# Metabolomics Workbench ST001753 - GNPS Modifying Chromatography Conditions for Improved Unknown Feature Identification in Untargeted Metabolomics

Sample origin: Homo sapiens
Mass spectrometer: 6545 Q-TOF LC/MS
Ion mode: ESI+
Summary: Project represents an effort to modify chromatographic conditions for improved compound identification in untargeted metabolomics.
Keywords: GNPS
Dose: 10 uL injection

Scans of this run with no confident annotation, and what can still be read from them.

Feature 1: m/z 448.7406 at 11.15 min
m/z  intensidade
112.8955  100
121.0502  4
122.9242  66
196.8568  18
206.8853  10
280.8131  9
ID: Reads as inorganic or metal-containing ion. Estimated probability 0.80.

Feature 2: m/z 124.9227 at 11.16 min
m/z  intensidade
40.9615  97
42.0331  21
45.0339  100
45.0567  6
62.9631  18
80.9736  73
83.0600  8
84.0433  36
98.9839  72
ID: Reads as inorganic or metal-containing ion. Estimated probability 0.80.

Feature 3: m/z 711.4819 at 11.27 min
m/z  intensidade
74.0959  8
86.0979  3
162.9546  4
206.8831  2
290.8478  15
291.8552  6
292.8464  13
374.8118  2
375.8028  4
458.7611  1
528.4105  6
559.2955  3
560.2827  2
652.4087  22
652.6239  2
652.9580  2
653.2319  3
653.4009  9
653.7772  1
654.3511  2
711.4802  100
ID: Mass differences fit C3H9N to 652.4087. By mass alone: 74.0959 C4H12N+.

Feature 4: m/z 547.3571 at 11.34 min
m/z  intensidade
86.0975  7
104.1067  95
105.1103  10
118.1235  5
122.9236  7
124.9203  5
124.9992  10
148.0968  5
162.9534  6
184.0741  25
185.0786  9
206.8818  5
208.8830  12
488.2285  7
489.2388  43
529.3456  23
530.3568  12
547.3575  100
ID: Mass differences fit H2O to 529.3456. By mass alone: 148.0968 C6H14NO3+, 104.1067 C5H14NO+. Often a marker: 104.1067 (choline); isomers are possible.

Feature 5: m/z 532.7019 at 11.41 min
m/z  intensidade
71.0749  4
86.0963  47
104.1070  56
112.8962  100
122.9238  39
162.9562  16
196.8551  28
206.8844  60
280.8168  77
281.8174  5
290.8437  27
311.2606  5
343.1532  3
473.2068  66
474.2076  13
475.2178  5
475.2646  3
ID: Reads as inorganic or metal-containing ion. Estimated probability 0.80.

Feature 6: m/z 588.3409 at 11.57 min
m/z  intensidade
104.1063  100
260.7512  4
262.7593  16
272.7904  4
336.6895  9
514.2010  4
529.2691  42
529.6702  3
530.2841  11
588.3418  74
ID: Mass differences fit C3H9N to 529.2691. By mass alone: 104.1063 C5H14NO+. Often a marker: 104.1063 (choline); isomers are possible.

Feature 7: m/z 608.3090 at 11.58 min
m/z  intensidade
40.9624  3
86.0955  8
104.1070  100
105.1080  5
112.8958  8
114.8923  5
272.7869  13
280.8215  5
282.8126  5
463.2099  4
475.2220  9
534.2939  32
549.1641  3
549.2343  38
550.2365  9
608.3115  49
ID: Tentatively the lipid LPC 22:5 (C30H52NO7P, [M+K]+). Estimated probability 0.61.
Annotated peaks: 608.3115 C30H52KNO7P+ precursor; 549.2343 C27H43KO7P+; 104.1070 C5H14NO+; 86.0955 C5H12N+

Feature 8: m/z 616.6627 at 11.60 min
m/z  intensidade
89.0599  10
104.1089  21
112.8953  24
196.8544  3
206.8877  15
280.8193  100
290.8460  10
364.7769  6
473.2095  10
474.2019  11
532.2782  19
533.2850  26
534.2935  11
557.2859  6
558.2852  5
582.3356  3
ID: Reads as inorganic or metal-containing ion. Estimated probability 0.80.

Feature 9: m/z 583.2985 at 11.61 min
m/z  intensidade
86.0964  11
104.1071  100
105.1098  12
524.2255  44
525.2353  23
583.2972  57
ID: Mass differences fit C3H9N to 524.2255. By mass alone: 104.1071 C5H14NO+, 86.0964 C5H12N+. Often a marker: 104.1071 (choline); isomers are possible.

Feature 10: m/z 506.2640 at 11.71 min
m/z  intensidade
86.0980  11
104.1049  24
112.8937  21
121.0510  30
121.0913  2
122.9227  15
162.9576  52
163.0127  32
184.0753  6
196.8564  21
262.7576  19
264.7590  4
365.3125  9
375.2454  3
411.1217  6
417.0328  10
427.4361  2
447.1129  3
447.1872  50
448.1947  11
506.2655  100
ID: Composition C22H46KNO7P+; not identified further. A better scan would help confirm this.

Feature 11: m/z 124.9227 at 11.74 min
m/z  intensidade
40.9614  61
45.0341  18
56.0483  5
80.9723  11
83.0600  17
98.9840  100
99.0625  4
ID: Reads as inorganic or metal-containing ion. Estimated probability 0.80.

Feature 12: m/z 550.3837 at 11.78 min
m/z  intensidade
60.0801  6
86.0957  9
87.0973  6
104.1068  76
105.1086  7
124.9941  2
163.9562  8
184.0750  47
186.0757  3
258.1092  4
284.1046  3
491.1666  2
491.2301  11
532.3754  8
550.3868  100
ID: Likely formula C28H56NO7P ([M+H]+, ion C28H57NO7P+). Estimated probability 0.78.
Annotated peaks: 550.3868 C28H57NO7P+ precursor; 532.3754 C28H55NO6P+; 258.1092 C8H21NO6P+; 186.0757 C8H12NO4+; 184.0750 C12H10NO+; 104.1068 C5H14NO+; 86.0957 C5H12N+; 60.0801 C3H10N+

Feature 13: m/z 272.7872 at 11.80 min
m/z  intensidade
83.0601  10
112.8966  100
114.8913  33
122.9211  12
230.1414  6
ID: Reads as inorganic or metal-containing ion. Estimated probability 0.80.

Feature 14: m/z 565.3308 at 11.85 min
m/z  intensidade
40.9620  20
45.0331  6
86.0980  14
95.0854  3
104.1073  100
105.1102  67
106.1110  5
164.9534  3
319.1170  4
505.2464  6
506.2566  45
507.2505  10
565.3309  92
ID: Mass differences fit C3H9N to 506.2566. By mass alone: 104.1073 C5H14NO+, 45.0331 C2H5O+. Often a marker: 104.1073 (choline); isomers are possible.

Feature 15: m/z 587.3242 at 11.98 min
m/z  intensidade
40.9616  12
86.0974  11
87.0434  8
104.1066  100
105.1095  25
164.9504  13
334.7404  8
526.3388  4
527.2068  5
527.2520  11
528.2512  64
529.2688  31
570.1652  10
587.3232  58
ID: Mass differences fit C3H9N to 528.2512. By mass alone: 104.1066 C5H14NO+, 87.0434 C4H7O2+. Often a marker: 104.1066 (choline); isomers are possible.

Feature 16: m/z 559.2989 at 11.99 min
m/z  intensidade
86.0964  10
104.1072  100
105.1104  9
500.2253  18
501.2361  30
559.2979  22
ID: Mass differences fit C3H9N to 500.2253. By mass alone: 104.1072 C5H14NO+, 86.0964 C5H12N+. Often a marker: 104.1072 (choline); isomers are possible.

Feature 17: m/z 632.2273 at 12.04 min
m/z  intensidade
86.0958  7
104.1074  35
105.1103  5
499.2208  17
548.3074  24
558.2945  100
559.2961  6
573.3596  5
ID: By mass alone: 104.1074 C5H14NO+, 86.0958 C5H12N+. Often a marker: 104.1074 (choline); isomers are possible.

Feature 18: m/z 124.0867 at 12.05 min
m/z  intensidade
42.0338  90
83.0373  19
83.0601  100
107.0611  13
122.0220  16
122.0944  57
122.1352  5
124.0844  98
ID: Mass differences fit NH3 to 107.0611. By mass alone: 83.0601 C4H7N2+, 42.0338 C2H4N+.

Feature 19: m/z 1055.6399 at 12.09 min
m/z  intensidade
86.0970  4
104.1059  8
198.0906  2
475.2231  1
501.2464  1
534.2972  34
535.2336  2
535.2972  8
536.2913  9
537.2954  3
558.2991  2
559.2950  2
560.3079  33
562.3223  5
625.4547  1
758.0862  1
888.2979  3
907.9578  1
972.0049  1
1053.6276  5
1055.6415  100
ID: By mass alone: 104.1059 C5H14NO+, 86.0970 C5H12N+. Often a marker: 104.1059 (choline); isomers are possible.
